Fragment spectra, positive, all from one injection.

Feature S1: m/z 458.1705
pk 91.055 909 C7H7+, pk 97.040 1270 C4H5N2O+, pk 107.050 422 C7H7O+, pk 118.065 728 C8H8N+, pk 130.065 818 C9H8N+, pk 145.076 301, pk 169.076 829 C11H9N2+, pk 186.103 712 C11H12N3+, pk 214.098 6938 C12H12N3O+, pk 248.107 424 C17H14NO+, pk 291.112 626, pk 308.139 10000 C18H18N3O2+ (C8H6O3 lost)
Call: Tentative composition C26H24N3O5+. (p = 0.64). tR 150 s.

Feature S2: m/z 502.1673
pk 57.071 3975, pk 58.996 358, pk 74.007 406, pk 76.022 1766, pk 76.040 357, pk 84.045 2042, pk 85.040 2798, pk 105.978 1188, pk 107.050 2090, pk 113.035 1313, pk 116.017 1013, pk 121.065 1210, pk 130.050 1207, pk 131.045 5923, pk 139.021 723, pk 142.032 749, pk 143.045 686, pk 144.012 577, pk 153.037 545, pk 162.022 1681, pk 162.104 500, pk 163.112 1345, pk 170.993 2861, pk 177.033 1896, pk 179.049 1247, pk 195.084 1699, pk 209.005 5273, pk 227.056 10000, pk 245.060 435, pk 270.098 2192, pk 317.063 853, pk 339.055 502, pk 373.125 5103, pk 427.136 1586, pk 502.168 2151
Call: By mass alone: 143.045 C5H7N2O3+, 130.050 C5H8NO3+, 121.065 C8H9O+, 113.035 C4H5N2O2+, 107.050 C7H7O+, 85.040 C3H5N2O+, 84.045 C4H6NO+, 57.071 C4H9+. tR 150 s.

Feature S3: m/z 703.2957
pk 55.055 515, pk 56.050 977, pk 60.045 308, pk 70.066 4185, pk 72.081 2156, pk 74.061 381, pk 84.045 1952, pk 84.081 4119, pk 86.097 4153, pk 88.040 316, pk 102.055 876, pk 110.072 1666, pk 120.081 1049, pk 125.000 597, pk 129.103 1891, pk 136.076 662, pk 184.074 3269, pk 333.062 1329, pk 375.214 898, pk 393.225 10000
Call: By mass alone: 120.081 C8H10N+, 110.072 C5H8N3+, 102.055 C4H8NO2+, 86.097 C5H12N+, 84.081 C5H10N+, 84.045 C4H6NO+, 72.081 C4H10N+, 70.066 C4H8N+, 56.050 C3H6N+, 55.055 C4H7+. tR 152 s.

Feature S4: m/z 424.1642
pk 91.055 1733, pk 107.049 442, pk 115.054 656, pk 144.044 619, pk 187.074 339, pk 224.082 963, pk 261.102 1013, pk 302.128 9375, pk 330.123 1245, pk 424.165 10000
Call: Ion formula C26H22N3O3+; adduct and structure open. tR 152 s.

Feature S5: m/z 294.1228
pk 72.081 858, pk 73.085 123, pk 91.055 413 C7H7+, pk 101.060 102, pk 103.055 240 C8H7+ (C9H9N3O2 lost), pk 119.049 441 C8H7O+ (C9H9N3O lost), pk 120.045 732 C7H6NO+ (C10H10N2O lost), pk 130.065 593 C9H8N+ (C8H8N2O2 lost), pk 134.060 88, pk 148.039 173 C8H6NO2+ (C9H10N2 lost), pk 161.071 712 C9H9N2O+ (C8H7NO lost), pk 175.075 114, pk 188.082 2793 C10H10N3O+ (C7H6O lost), pk 189.066 180 C10H9N2O2+ (C7H7N lost), pk 216.077 1049 C11H10N3O2+ (C6H6 lost), pk 222.091 127 C15H12NO+ (C2H4N2O lost), pk 230.107 135, pk 249.102 310, pk 259.086 143 C17H11N2O+ (H2O + NH3 lost), pk 261.102 266, pk 262.098 138 C16H12N3O+ (CH4O lost), pk 266.129 143 C16H16N3O+ (CO lost), pk 276.113 2168 C17H14N3O+ (H2O lost), pk 277.121 2101 C17H15N3O+•, pk 294.124 10000 C17H16N3O2+ precursor
Call: [M+H]+ of C17H15N3O2; best candidate, uncertain: 4-(6-benzyl-4-hydroxy-5-iminopyrazin-2-yl)phenol, N=c1c(Cc2ccccc2)nc(-c2ccc(O)cc2)cn1O. (p = 0.56). tR 152 s.
Structure candidates for C17H15N3O2 [M+H]+, most likely first: 56% 4-(6-benzyl-4-hydroxy-5-iminopyrazin-2-yl)phenol, N=c1c(Cc2ccccc2)nc(-c2ccc(O)cc2)cn1O; 3% N=c1c(Cc2ccccc2)nc(-c2cccc(O)c2)cn1O (in silico); 41% not listed

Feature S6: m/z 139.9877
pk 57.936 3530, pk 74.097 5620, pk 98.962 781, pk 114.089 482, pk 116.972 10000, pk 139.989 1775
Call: Reads as inorganic or metal-containing ion. This scan alone may not settle the call. (p = 0.78). tR 153 s.

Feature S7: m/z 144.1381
pk 55.055 469 C4H7+ (C4H11NO lost), pk 56.050 309 C3H6N+ (C5H12O lost), pk 57.034 118, pk 57.071 1263 C4H9+ (C4H9NO lost), pk 60.045 939 C2H6NO+ (C6H12 lost), pk 61.929 139, pk 67.055 250 C5H7+ (C3H11NO lost), pk 69.071 491 C5H9+ (C3H9NO lost), pk 70.066 190 C4H8N+ (C4H10O lost), pk 71.086 389 C5H11+ (C3H7NO lost), pk 72.081 1011 C4H10N+ (C4H8O lost), pk 74.061 478 C3H8NO+ (C5H10 lost), pk 83.086 1007 C6H11+ (C2H7NO lost), pk 84.045 164, pk 84.961 144, pk 85.102 490 C6H13+ (C2H5NO lost), pk 88.076 1028 C4H10NO+ (C4H8 lost), pk 98.060 692, pk 98.097 220 C6H12N+ (C2H6O lost), pk 100.025 596, pk 100.076 139, pk 102.092 3530 C5H12NO+ (C3H6 lost), pk 109.101 652 C8H13+ (H2O + NH3 lost), pk 111.081 224, pk 120.965 185, pk 123.041 145, pk 128.081 220, pk 137.087 112, pk 144.138 10000 C8H18NO+ precursor
Call: Likely formula C8H17NO ([M+H]+, ion C8H18NO+). (p = 0.84). tR 154 s.
Structure candidates for C8H17NO [M+H]+, most likely first: 11% Octanamide, CCCCCCCC(N)=O; 89% not listed

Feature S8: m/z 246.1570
pk 57.071 2241 C4H9+ (C8H12N3NaO lost), pk 70.066 3470 C4H8N+ (C8H13N2NaO lost), pk 71.086 527 C5H11+ (C7H10N3NaO lost), pk 72.081 304, pk 85.102 322, pk 88.076 5274 C4H10NO+ (C8H11N2Na lost), pk 102.092 1643 C5H12NO+ (C7H9N2Na lost), pk 106.087 2596, pk 178.120 1222 C9H17NNaO+ (C3H4N2 lost), pk 202.217 339, pk 205.131 10000 C10H18N2NaO+ (C2H3N lost), pk 228.232 2380
Call: Tentative composition C12H21N3NaO+. This ion alone may not settle the call. (p = 0.64). tR 154 s.

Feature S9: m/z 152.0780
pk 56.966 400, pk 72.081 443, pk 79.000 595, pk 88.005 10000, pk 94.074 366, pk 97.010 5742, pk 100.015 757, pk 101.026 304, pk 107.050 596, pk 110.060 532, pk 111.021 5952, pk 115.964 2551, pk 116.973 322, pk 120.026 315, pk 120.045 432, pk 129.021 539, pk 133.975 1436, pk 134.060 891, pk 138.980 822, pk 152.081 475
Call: Unknown. tR 155 s.

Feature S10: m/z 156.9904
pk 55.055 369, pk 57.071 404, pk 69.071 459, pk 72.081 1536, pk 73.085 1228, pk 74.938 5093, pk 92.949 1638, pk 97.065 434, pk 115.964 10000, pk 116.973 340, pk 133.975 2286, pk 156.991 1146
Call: Reads as inorganic or metal-containing ion. (p = 0.80). tR 155 s.

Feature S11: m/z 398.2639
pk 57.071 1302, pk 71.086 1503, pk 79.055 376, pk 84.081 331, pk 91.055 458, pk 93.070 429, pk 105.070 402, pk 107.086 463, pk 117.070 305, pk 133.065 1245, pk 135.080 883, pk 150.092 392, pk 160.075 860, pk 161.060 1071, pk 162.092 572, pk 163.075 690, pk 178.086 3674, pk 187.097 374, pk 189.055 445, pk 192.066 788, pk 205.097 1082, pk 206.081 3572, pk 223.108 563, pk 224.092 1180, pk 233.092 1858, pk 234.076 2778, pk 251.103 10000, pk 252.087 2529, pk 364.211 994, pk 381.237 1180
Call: By mass alone: 71.086 C5H11+, 57.071 C4H9+. tR 156 s.

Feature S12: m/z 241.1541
pk 55.055 3289 C4H7+ (C8H14N2O3 lost), pk 57.071 5801 C4H9+ (C8H12N2O3 lost), pk 67.055 953 C5H7+ (C7H14N2O3 lost), pk 69.071 869 C5H9+ (C7H12N2O3 lost), pk 71.050 426 C4H7O+ (C8H14N2O2 lost), pk 72.081 10000 C4H10N+ (C8H11NO3 lost), pk 73.065 8169 C4H9O+ (C8H12N2O2 lost), pk 79.055 574 C6H7+ (C6H14N2O3 lost), pk 81.070 1094 C6H9+ (C6H12N2O3 lost), pk 82.066 2465 C5H8N+ (C7H13NO3 lost), pk 83.050 4514 C5H7O+ (C7H14N2O2 lost), pk 83.086 727 C6H11+ (C6H10N2O3 lost), pk 84.082 795 C5H10N+ (C7H11NO3 lost), pk 93.070 920 C7H9+ (C5H12N2O3 lost), pk 95.086 1233 C7H11+ (C5H10N2O3 lost), pk 97.065 479 C6H9O+ (C6H12N2O2 lost), pk 98.061 2759 C5H8NO+ (C7H13NO2 lost), pk 100.076 9419 C5H10NO+ (C7H11NO2 lost), pk 107.086 773 C8H11+ (C4H10N2O3 lost), pk 109.101 414 C8H13+ (C4H8N2O3 lost), pk 113.017 477, pk 121.101 853 C9H13+ (C3H8N2O3 lost), pk 125.016 420, pk 126.019 712 C5H4NO3+ (C7H17N lost), pk 129.048 3542, pk 131.027 603, pk 135.117 415 C10H15+ (C2H6N2O3 lost), pk 143.071 1036 C7H11O3+ (C5H10N2 lost), pk 145.043 2861, pk 149.133 508 C11H17+ (CH4N2O3 lost), pk 154.123 2407 C9H16NO+ (C3H5NO2 lost), pk 181.134 2766 C10H17N2O+ (C2H4O2 lost), pk 195.138 427, pk 199.144 1340 C10H19N2O2+ (C2H2O lost), pk 223.071 510, pk 223.166 1549
Call: Tentative composition C12H21N2O3+. (p = 0.88). tR 156 s.

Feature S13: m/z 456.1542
pk 91.055 756 C7H7+, pk 107.050 10000 C7H7O+, pk 132.045 487 C8H6NO+, pk 134.060 1194 C8H8NO+, pk 144.045 364, pk 173.071 593 C10H9N2O+, pk 197.071 370, pk 200.082 948 C11H10N3O+, pk 261.102 2263 C17H13N2O+ (C9H9NO4 lost), pk 276.113 681 C17H14N3O+ (C9H8O4 lost), pk 277.122 319, pk 278.129 1609 C17H16N3O+ (C9H6O4 lost), pk 279.113 529 C17H15N2O2+ (C9H7NO3 lost), pk 288.113 1990 C18H14N3O+ (C8H8O4 lost), pk 290.129 806 C18H16N3O+ (C8H6O4 lost), pk 302.129 583 C19H16N3O+ (C7H6O4 lost), pk 306.124 2156 C18H16N3O2+ (C8H6O3 lost), pk 334.119 1393 C19H16N3O3+ (C7H6O2 lost), pk 338.114 1526 C18H16N3O4+ (C8H6O lost), pk 346.120 346, pk 394.155 1257 C25H20N3O2+ (CH2O3 lost), pk 412.166 1674 C25H22N3O3+ (CO2 lost), pk 456.153 652 C26H22N3O5+ precursor
Call: Likely formula C26H21N3O5 ([M+H]+, ion C26H22N3O5+). (p = 0.89). tR 157 s.
Structure candidates for C26H21N3O5 [M+H]+, most likely first: 27% c2-hydroperoxy-coelenterazine, O=C1N2C=C(c3ccc(O)cc3)N=C(Cc3ccccc3)C2=NC1(Cc1ccc(O)cc1)OO; 25% coelenterazine dioxetanone, O=C1OOC1(Cc1ccc(O)cc1)Nc1ncc(-c2ccc(O)cc2)nc1Cc1ccccc1; 48% not listed

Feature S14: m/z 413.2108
pk 91.055 841 C7H7+, pk 92.058 376, pk 107.050 10000 C7H7O+, pk 108.053 3771, pk 132.045 827 C8H6NO+, pk 146.060 529 C9H8NO+, pk 173.071 1394 C10H9N2O+, pk 174.075 817 C5H13NNaO4+, pk 200.082 3607 C11H10N3O+, pk 201.085 2794 C6H14N2NaO4+, pk 261.102 586, pk 262.106 1213, pk 278.129 4098, pk 279.132 8855, pk 289.116 762, pk 395.159 348
Call: Likely Hexa(methoxymethyl)melamine, COCN(COC)c1nc(N(COC)COC)nc(N(COC)COC)n1 (C15H30N6O6, [M+Na]+). Class: Organonitrogen compounds. This ion alone may not settle the call. (p = 0.87). tR 158 s.

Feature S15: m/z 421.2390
pk 69.045 313, pk 177.089 10000, pk 207.099 3579, pk 253.140 363, pk 269.135 329, pk 283.151 3723 C10H23N2O7+ (C6H10N4 lost), pk 301.164 556 C11H21N6O4+ (C5H12O3 lost), pk 329.194 302, pk 361.162 466, pk 377.215 322
Call: Likely COCOCN(COC)c1nc(N(COC)COC)nc(N(COC)COC)n1 (C16H32N6O7, [M+H]+). (p = 0.75). tR 159 s.
Structure candidates for C16H32N6O7 [M+H]+, most likely first: 75% COCOCN(COC)c1nc(N(COC)COC)nc(N(COC)COC)n1; 25% not listed

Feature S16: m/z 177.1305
pk 57.071 10000 C4H9+ (C5H12OS lost), pk 65.006 423 CH5OS+ (C8H16 lost), pk 71.086 8320 C5H11+ (C4H10OS lost), pk 177.131 5244 C9H21OS+ precursor
Call: Likely formula C9H20OS ([M+H]+, ion C9H21OS+). (p = 0.88). tR 159 s.

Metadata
Species: Mus musculus
Acquired on: Q Exactive Plus
Study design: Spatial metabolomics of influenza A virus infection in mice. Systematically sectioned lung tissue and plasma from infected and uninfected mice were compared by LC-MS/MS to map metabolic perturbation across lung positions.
Material: lung tissue
Health: healthy
Method: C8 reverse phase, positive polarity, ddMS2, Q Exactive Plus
Treatment: uninfected control
Latitude and longitude as deposited: 35.19 N, 97.44 W
Extract: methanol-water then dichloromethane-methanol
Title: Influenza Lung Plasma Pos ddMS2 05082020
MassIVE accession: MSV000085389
